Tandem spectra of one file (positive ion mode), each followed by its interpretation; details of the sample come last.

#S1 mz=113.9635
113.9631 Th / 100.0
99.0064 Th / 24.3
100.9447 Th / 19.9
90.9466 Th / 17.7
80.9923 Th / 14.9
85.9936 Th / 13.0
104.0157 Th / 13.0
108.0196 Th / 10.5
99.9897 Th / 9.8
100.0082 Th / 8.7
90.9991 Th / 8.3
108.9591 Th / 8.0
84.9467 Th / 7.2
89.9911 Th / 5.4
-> Likely iron adduct ion: FeC2H4NO+. A better scan would help confirm this. (p = 0.90). RT = 8.3 min

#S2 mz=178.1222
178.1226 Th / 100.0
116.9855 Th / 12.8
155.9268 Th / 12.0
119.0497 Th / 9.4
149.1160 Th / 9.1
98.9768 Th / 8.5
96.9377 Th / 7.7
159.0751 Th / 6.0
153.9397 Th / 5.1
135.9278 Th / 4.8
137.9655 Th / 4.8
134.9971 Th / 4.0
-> Ion formula C11H16NO+; adduct and structure open. A better scan would help confirm this. RT = 8.3 min

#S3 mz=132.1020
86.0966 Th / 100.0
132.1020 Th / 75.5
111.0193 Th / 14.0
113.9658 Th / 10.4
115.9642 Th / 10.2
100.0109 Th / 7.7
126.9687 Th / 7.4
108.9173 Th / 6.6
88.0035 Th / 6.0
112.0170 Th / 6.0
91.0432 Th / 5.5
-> C6H14NO2+; most likely C6H13NO2 as [M+H]+. No structure assigned. Likely class: Carboxylic acids and derivatives. A better scan would help confirm this. (p = 0.93). RT = 8.4 min.
Peak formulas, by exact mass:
  86.0966 C5H12N+ (CH2O2 lost)
  132.1020 C6H14NO2+ precursor
Possible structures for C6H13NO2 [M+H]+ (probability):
  Leucine, CC(C)CC(N)C(=O)O 39%
  Isoleucine, CCC(C)C(N)C(=O)O 11%
  not listed 50%

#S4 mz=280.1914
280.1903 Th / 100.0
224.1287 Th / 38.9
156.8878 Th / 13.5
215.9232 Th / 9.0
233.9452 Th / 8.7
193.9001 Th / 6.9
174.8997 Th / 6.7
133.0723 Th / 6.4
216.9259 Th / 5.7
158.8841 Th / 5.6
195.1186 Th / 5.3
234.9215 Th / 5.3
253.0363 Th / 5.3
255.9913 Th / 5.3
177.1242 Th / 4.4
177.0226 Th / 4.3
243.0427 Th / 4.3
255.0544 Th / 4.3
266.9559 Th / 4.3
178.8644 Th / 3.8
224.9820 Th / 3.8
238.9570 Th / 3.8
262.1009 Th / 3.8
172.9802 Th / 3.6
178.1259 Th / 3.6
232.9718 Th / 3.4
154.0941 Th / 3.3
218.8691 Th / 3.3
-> Best ion formula, uncertain: C16H26NO3+. A better scan would help confirm this. RT = 8.4 min

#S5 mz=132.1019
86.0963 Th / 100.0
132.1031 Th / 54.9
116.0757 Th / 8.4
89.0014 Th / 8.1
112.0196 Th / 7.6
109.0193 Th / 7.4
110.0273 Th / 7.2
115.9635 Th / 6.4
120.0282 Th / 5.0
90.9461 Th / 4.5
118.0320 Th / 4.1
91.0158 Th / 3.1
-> Formula candidates: C6H14NO2+ (score 0.16, explains 29%). Precursor loses CH2O2 to 86.0963. RT = 8.4 min

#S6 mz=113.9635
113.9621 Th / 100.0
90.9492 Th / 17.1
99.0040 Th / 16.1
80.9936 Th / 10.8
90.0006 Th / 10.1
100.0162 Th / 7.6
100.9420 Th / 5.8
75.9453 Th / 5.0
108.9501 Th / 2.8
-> Likely iron adduct ion: FeC2H4NO+. (p = 0.97). RT = 8.4 min

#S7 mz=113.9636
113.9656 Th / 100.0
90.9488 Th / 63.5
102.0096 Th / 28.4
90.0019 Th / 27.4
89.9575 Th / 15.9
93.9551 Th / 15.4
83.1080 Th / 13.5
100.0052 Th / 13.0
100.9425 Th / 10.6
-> Likely iron adduct ion: FeC2H4NO+. A better scan would help confirm this. (p = 0.95). RT = 8.4 min

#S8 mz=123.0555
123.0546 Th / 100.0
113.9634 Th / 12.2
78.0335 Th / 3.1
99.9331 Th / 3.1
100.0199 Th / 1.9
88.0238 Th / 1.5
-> Best ion formula, uncertain: C6H7N2O+. A better scan would help confirm this. RT = 8.5 min

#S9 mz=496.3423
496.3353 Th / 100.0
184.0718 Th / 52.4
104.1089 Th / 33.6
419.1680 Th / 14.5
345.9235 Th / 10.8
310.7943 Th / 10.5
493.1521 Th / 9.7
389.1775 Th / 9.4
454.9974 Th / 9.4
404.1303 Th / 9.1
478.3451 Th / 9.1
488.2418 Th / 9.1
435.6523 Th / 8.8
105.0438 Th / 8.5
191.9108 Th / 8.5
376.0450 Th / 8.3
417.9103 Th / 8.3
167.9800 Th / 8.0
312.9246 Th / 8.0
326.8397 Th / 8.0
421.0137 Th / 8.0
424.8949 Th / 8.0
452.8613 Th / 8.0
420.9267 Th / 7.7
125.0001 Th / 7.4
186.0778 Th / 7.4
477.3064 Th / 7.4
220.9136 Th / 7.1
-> Best ion formula, uncertain: C24H51NO7P+. A better scan would help confirm this. RT = 8.5 min

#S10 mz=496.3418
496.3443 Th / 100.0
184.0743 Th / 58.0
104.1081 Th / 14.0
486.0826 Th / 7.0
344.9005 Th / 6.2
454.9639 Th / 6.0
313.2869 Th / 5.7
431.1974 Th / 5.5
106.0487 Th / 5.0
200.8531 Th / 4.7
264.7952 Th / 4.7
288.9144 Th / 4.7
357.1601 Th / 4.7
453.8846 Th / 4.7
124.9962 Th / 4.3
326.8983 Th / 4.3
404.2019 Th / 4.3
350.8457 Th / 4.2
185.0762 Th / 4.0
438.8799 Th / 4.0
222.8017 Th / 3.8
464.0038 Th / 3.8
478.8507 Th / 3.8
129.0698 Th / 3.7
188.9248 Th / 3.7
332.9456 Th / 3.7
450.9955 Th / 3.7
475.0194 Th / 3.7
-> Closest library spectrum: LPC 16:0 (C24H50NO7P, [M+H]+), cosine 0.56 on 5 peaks; too weak to name it. Formula candidates: C31H46NO4+ (score 0.10, explains 24%). RT = 8.5 min

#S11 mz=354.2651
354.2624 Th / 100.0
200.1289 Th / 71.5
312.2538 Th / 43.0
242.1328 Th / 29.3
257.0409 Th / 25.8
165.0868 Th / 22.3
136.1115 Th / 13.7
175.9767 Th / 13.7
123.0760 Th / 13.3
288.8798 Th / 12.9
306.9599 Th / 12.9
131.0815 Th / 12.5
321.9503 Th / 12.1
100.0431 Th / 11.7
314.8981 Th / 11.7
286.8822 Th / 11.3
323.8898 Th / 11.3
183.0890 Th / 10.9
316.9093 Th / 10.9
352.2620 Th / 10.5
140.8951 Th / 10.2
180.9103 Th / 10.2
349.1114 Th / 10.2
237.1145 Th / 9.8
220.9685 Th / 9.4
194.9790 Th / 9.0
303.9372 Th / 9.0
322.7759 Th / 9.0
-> Best ion formula, uncertain: C20H36NO4+. A better scan would help confirm this. Much of the strong signal is not assigned to this ion. RT = 8.5 min

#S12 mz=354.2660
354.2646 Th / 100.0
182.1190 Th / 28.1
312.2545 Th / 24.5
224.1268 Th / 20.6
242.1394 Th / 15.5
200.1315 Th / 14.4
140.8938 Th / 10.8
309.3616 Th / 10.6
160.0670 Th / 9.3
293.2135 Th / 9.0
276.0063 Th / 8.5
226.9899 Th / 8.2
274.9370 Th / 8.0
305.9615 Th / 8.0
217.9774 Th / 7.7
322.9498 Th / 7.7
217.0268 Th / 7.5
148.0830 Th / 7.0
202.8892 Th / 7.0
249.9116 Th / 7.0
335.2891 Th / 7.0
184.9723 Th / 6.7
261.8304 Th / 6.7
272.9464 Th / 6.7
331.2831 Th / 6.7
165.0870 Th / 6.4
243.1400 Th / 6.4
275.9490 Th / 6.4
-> Best ion formula, uncertain: C20H36NO4+. A better scan would help confirm this. RT = 8.6 min

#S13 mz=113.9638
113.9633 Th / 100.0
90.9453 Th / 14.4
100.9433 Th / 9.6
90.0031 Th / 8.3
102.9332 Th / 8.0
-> Likely iron adduct ion: FeC2H4NO+. A better scan would help confirm this. (p = 0.93). RT = 8.6 min

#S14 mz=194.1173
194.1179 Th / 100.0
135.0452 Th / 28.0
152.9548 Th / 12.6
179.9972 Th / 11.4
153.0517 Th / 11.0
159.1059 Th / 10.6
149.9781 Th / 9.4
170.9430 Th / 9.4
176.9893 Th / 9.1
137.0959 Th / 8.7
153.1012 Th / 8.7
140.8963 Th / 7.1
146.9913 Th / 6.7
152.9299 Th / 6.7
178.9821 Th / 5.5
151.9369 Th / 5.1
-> Best ion formula, uncertain: C11H16NO2+. RT = 8.8 min

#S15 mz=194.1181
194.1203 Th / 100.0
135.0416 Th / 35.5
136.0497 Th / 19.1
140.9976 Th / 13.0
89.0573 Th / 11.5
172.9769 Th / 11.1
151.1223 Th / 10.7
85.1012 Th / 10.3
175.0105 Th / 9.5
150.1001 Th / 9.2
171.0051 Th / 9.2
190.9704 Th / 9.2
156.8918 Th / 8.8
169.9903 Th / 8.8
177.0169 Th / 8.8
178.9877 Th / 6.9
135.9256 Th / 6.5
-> No confident match or formula. RT = 8.8 min

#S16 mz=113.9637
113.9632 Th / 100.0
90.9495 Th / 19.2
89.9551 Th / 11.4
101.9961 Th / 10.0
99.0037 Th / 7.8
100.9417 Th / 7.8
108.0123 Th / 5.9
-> Likely iron adduct ion: FeC2H4NO+. A better scan would help confirm this. (p = 0.93). RT = 8.8 min

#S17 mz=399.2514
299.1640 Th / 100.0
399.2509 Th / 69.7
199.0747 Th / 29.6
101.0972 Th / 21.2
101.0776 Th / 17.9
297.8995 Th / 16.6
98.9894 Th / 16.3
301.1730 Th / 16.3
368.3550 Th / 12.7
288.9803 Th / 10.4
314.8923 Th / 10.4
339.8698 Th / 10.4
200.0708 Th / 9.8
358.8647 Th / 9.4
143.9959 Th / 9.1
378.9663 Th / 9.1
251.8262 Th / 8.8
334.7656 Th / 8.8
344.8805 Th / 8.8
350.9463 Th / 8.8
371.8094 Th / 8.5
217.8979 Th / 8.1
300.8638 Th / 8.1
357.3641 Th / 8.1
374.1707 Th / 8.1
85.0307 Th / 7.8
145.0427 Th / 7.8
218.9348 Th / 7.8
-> Best ion formula, uncertain: C18H40O7P+. RT = 8.8 min

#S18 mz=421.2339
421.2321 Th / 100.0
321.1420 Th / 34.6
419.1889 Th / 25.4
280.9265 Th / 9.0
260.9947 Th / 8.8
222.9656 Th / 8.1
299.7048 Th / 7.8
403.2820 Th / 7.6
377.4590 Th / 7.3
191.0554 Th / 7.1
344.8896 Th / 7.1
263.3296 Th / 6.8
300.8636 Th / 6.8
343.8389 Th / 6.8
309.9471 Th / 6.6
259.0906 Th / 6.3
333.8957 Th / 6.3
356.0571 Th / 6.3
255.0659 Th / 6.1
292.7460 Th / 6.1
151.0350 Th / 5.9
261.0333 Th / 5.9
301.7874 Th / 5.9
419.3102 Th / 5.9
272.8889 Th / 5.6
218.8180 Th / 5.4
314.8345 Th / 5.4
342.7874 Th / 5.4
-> Best ion formula, uncertain: C18H39NaO7P+. A better scan would help confirm this. RT = 8.8 min

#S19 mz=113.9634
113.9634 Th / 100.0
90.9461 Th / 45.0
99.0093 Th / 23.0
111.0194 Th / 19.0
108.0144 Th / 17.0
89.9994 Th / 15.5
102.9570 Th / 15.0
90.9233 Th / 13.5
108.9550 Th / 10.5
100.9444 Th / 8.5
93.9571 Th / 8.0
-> Likely iron adduct ion: FeC2H4NO+. (p = 0.97). RT = 8.9 min

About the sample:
Mass spectrometer: maXis
Sample: run type: blank
Project: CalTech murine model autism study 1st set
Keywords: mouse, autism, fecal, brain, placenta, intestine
